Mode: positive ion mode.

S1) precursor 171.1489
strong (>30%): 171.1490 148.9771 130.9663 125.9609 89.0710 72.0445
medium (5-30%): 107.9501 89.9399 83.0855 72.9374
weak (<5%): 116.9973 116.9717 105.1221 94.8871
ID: Tentative composition C9H19N2O+. RT 0.1 min.

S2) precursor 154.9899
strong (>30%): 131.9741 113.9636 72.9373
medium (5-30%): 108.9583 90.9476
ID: Reads as inorganic or metal-containing ion. RT 0.1 min.

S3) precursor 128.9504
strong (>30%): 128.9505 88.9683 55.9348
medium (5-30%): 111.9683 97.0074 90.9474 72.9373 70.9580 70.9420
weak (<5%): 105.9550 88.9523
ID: Reads as inorganic or metal-containing ion. RT 0.1 min.

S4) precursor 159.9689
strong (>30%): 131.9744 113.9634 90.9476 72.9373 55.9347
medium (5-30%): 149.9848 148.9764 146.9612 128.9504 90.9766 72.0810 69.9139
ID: Reads as inorganic or metal-containing ion. RT 0.1 min.

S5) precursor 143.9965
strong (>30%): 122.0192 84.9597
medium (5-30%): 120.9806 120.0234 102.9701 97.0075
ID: Reads as inorganic or metal-containing ion. A better scan would help confirm this. RT 0.1 min.

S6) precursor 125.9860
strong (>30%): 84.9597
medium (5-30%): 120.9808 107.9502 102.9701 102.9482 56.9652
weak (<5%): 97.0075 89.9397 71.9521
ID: Reads as inorganic or metal-containing ion. RT 0.1 min.

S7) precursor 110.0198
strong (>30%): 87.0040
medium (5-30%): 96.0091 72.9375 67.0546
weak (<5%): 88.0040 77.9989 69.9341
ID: Likely magnesium adduct ion: MgC2H4N3O+. A better scan would help confirm this. RT 0.2 min.

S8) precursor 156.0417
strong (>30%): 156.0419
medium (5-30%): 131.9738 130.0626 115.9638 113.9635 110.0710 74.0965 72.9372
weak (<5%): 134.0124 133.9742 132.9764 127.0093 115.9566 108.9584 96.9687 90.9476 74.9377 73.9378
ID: Reads as inorganic or metal-containing ion. A better scan would help confirm this. RT 0.2 min.

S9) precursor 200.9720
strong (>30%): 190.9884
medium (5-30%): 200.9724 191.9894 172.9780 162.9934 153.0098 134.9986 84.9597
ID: Likely magnesium adduct ion: MgC8H3NO2S+. RT 0.2 min.

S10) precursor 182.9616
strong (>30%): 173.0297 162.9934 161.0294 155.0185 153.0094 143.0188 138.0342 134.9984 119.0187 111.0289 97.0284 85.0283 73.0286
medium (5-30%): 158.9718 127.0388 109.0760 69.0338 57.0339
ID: Unassigned. RT 0.2 min.

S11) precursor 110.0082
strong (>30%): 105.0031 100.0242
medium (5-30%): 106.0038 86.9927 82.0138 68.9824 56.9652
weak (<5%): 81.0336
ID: Likely magnesium adduct ion: MgC3H4NO2+. RT 0.2 min.

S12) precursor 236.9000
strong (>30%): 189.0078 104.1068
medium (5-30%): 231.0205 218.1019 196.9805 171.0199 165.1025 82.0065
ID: Unknown. RT 0.2 min.

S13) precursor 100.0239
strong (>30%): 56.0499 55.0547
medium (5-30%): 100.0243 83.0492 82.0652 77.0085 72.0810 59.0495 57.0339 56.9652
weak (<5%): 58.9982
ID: Unassigned. RT 0.3 min.

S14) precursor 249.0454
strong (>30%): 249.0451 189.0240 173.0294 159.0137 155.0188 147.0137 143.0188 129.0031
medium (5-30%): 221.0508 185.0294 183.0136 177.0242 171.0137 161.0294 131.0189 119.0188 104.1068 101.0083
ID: Mass differences fit CO to 221.0508, C2H4O2 to 189.0240, CH2O2 + H2O to 185.0294. RT 0.3 min.

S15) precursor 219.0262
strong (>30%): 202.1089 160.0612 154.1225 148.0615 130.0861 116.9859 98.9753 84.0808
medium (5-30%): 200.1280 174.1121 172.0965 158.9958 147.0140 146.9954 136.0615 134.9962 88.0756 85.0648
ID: No annotation. RT 0.3 min.

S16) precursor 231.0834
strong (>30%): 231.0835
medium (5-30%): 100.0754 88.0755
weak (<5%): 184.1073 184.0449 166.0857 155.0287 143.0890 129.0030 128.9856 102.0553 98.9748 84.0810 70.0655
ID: Reads as inorganic or metal-containing ion. A better scan would help confirm this. RT 0.3 min.

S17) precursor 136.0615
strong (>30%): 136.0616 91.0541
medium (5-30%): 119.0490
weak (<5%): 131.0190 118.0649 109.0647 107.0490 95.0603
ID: The ion is C5H6N5+. RT 0.3 min.

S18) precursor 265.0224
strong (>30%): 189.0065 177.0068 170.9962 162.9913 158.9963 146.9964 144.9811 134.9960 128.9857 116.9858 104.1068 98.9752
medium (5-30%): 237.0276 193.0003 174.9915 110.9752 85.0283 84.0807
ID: Likely calcium adduct ion: CaC7H13O8+. RT 0.3 min.

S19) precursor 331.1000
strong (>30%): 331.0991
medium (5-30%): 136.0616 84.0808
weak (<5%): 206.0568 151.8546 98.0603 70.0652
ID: Fragments with one fitting formula: 136.0616 C5H6N5+, 98.0603 C5H8NO+, 84.0808 C5H10N+, 70.0652 C4H8N+. Possible markers: 136.0616 (protonated adenine), 84.0808 (lysine or pipecolate immonium), 70.0652 (proline immonium). RT 0.4 min.

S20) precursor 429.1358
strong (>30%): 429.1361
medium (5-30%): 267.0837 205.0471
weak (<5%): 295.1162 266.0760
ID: C17H26NaO11+; most likely C17H26O11 as [M+Na]+. No structure assigned. A better scan would help confirm this. RT 0.4 min.
Annotated peaks: 205.0471 = C9H10NaO4+; 266.0760 = C11H15NaO6+•; 267.0837 = C11H16NaO6+; 429.1361 = C17H26NaO11+ (precursor)

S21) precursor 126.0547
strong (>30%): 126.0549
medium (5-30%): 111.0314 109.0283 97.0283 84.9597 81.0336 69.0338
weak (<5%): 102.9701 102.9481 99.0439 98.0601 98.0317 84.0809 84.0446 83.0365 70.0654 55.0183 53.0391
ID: C6H8NO2+; most likely C6H7NO2 as [M+H]+. No structure assigned. RT 0.4 min.
Annotated peaks: 53.0391 = C4H5+ loss of C2H3NO2; 55.0183 = C3H3O+ loss of C3H5NO; 69.0338 = C4H5O+ loss of C2H3NO; 70.0654 = C4H8N+ loss of C2O2; 81.0336 = C5H5O+ loss of CH3NO; 84.0446 = C4H6NO+ loss of C2H2O; 97.0283 = C5H5O2+ loss of CH3N; 98.0601 = C5H8NO+ loss of CO; 99.0439 = C5H7O2+ loss of HCN; 109.0283 = C6H5O2+ loss of NH3; 111.0314 = C5H5NO2+•; 126.0549 = C6H8NO2+ (precursor)

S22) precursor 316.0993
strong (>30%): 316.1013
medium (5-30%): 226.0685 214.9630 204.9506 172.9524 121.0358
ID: Tentative composition C11H19NNaO8+. RT 0.4 min.

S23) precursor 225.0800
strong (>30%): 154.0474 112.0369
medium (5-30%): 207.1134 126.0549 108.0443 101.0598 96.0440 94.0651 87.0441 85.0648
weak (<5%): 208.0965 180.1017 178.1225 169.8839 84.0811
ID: Fragments with one fitting formula: 108.0443 C6H6NO+, 101.0598 C5H9O2+, 96.0440 C5H6NO+, 94.0651 C6H8N+, 87.0441 C4H7O2+, 85.0648 C5H9O+. RT 0.4 min.

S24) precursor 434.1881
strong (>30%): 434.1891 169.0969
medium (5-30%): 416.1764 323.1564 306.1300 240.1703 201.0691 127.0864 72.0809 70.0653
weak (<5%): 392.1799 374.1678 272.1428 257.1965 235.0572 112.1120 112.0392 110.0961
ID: C17H32N5O4S2+; most likely C17H31N5O4S2 as [M+H]+. No structure assigned. Class: Carboxylic acids and derivatives. RT 0.4 min.
Annotated peaks: 70.0653 = C4H8N+; 72.0809 = C4H10N+; 110.0961 = C7H12N+; 112.0392 = C5H6NO2+; 112.1120 = C7H14N+; 127.0864 = C6H11N2O+; 169.0969 = C8H13N2O2+; 240.1703 = C12H22N3O2+; 257.1965 = C12H25N4O2+; 272.1428 = C12H22N3O2S+; 306.1300 = C12H24N3O2S2+; 323.1564 = C12H27N4O2S2+; 374.1678 = C15H28N5O2S2+ loss of C2H4O2; 434.1891 = C17H32N5O4S2+ (precursor)

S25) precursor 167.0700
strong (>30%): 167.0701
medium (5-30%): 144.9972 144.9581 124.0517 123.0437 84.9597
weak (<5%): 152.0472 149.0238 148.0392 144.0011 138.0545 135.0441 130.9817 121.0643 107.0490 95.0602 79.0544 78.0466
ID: C9H11O3+; most likely C9H10O3 as [M+H]+. No structure assigned. RT 0.4 min.

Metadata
Species: Homo sapiens
Mass spectrometer: Q Exactive
Sample: method: C18 reverse phase, positive mode, Q Exactive; extract: ethanol-water (9:1); treatment: sleep restriction/sleep loss; time: visit 2; material: stool
Project: ONR Primary - Stool
Tags: metabolomics, GNPS, Humans, Sleep
